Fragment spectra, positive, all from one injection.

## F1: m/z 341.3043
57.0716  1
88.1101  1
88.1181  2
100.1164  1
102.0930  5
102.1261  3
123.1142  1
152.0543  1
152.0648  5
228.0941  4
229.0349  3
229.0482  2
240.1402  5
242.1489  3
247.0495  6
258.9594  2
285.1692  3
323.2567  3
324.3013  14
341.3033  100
Ion formula probably C21H41O3+. Another ion of the same compound would help confirm this. Elutes at 3.7 min.

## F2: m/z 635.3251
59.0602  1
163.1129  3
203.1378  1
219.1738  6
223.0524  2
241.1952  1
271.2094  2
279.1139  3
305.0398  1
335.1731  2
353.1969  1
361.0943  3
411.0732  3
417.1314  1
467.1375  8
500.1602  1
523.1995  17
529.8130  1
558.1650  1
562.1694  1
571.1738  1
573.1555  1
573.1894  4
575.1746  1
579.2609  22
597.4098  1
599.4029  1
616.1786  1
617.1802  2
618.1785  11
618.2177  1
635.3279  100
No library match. No formula scored well. Losses from the precursor: C4H8 to 579.2609. By mass alone: 163.1129 C11H15O+. Elutes at 3.7 min.

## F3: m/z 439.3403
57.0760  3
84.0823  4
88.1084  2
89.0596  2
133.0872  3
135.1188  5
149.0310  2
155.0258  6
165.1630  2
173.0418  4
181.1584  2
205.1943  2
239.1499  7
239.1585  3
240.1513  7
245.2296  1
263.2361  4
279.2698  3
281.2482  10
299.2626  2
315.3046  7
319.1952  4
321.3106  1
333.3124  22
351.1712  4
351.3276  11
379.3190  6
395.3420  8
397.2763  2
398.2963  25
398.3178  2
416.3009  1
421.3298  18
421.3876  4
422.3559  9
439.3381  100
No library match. No formula scored well. Losses from the precursor: H2O to 421.3298, C2H4O2 to 379.3190. By mass alone: 89.0596 C4H9O2+. Elutes at 4.0 min.

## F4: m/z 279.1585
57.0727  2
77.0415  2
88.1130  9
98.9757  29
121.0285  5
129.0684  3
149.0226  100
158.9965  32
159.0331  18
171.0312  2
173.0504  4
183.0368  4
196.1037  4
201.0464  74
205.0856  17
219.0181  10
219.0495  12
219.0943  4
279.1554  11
Probably not a sample metabolite as such: calcium adduct ion, CaC10H27N2O4+. Elutes at 3.8 min.

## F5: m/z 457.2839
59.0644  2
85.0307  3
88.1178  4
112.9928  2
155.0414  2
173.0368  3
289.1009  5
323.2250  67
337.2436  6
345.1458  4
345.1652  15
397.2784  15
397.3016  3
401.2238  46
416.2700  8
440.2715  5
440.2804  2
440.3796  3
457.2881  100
Ion formula probably C28H42O3P+. A better scan would help confirm this. Elutes at 3.7 min.

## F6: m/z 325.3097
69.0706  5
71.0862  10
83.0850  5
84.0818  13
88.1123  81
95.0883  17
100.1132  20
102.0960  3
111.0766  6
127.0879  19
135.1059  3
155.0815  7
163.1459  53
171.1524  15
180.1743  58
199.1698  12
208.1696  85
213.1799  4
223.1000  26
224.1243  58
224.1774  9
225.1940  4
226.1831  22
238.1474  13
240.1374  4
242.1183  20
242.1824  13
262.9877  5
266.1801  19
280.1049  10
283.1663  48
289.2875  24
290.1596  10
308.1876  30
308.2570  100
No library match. No formula scored well. By mass alone: 100.1132 C6H14N+, 88.1123 C5H14N+, 84.0818 C5H10N+, 83.0850 C6H11+, 71.0862 C5H11+. Elutes at 4.0 min.

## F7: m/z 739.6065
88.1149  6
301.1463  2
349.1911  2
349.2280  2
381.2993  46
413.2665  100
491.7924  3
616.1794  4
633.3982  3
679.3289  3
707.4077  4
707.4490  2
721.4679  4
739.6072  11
The ion is C42H84NaO8+. A better scan would help confirm this. Elutes at 3.7 min.

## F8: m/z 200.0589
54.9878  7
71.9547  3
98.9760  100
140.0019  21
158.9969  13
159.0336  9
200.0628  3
Probably not a sample metabolite as such: calcium adduct ion, CaC7H14NO3+. Elutes at 3.7 min.

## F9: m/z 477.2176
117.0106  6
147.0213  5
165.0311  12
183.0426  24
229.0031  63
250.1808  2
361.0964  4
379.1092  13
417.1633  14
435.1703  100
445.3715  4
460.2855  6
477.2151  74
Ion formula probably C22H39O7P2+. Likely class: Benzene and substituted derivatives. Elutes at 3.9 min.
Assigned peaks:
- 147.0213 C5H8O3P+
- 165.0311 C5H10O4P+
- 229.0031 C5H11O6P2+
- 361.0964 C15H23O6P2+
- 379.1092 C15H25O7P2+ (C7H14 lost)
- 435.1703 C19H33O7P2+ (C3H6 lost)
- 477.2151 precursor

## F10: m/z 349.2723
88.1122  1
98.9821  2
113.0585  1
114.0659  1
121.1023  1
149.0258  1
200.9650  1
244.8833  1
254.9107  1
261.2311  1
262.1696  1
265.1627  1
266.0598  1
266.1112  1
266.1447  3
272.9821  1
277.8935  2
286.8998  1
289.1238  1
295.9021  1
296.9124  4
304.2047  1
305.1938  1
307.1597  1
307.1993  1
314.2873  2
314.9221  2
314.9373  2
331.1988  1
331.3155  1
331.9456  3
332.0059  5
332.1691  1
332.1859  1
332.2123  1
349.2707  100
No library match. No formula scored well. By mass alone: 121.1023 C9H13+, 114.0659 C4H8N3O+, 88.1122 C5H14N+. Elutes at 3.7 min.

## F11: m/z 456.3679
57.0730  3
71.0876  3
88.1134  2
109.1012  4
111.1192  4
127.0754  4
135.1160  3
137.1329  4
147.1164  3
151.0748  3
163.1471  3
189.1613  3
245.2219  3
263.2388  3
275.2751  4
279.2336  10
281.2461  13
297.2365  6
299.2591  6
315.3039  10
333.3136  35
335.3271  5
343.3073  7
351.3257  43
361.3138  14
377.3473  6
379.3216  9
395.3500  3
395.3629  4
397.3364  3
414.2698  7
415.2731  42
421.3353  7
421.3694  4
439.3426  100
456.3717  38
Likely formula C26H46O5 ([M+NH4]+, ion C26H50NO5+). Elutes at 4.0 min.
Ranked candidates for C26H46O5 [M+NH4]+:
- CCCCCCCCCCCCCCCCCC=C1CC(CO)(COC(C)=O)OC1=O: 23%
- other: 77%
Assigned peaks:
- 109.1012 C8H13+
- 137.1329 C10H17+
- 279.2336 C18H31O2+
- 299.2591 C18H35O3+
- 315.3039 C23H39+
- 351.3257 C23H43O2+
- 379.3216 C24H43O3+ (C2H7NO2 lost)
- 439.3426 C26H47O5+ (NH3 lost)
- 456.3717 precursor

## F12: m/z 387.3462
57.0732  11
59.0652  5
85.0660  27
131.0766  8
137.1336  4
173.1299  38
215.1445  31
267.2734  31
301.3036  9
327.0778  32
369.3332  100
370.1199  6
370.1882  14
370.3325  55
The ion is C23H47O4+. A better scan would help confirm this. Elutes at 4.0 min.

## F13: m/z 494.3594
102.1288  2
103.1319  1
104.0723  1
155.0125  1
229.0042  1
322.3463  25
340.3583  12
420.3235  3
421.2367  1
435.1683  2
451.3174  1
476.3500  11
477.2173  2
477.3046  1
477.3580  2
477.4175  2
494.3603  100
Probably LPE O-20:1, C25H52NO6P, as [M+H]+. Elutes at 3.9 min.
Assigned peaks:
- 102.1288 C6H16N+
- 322.3463 C22H44N+
- 340.3583 C22H46NO+
- 420.3235 C22H47NO4P+ (C3H6O2 lost)
- 451.3174 C23H48O6P+ (C2H5N lost)
- 476.3500 C25H51NO5P+ (H2O lost)
- 494.3603 precursor

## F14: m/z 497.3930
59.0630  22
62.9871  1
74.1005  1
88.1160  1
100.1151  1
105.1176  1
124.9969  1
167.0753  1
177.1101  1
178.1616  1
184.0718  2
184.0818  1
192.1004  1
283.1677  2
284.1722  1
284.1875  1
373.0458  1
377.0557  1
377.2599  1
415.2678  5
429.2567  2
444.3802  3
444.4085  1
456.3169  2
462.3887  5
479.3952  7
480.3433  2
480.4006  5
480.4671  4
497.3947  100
Ion formula probably C28H53N2O5+. Another ion of the same compound would help confirm this. Elutes at 4.0 min.

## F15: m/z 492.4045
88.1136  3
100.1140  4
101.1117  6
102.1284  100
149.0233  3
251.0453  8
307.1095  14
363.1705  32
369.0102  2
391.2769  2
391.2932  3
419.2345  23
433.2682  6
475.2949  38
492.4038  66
Ion formula probably C30H54NO4+. This spectrum alone may not be enough to confirm it. Elutes at 3.8 min.

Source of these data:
Method: positive mode
Run type: pooled QC
Data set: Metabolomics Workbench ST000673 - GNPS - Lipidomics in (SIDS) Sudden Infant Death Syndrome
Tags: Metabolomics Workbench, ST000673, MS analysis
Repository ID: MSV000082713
